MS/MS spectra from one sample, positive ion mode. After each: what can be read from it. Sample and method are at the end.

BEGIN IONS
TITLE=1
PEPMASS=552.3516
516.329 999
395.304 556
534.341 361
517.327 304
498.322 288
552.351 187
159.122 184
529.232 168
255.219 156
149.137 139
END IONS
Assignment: Losses from the precursor: H2O to 534.341, 2 H2O to 516.329, 3 H2O to 498.322. Formula: undetermined. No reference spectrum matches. It comes off at 5.2 min.

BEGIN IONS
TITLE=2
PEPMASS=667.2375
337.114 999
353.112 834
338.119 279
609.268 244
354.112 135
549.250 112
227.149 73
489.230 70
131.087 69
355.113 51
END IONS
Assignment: Tentative composition C34H36N4NaO9+. This ion alone may not settle the call. It comes off at 5.3 min.
Peak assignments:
- 131.087 C10H11+

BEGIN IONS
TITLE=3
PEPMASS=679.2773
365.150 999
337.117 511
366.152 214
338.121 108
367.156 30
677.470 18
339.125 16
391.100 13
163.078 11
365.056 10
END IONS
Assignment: Ranked ion formulas (unconfirmed): C37H43O12+ (93% of fragment height). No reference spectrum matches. It comes off at 6.1 min.

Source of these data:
Source: Homo sapiens
Acquired on: maXis
Preparation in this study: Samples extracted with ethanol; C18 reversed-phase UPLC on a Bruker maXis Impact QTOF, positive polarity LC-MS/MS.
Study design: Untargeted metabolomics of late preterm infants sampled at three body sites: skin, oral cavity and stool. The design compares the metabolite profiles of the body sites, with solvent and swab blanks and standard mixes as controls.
Sample: material: feces; clinical group: healthy late preterm infant; method: C18 RP-UPLC maXis Impact positive mode
Keywords: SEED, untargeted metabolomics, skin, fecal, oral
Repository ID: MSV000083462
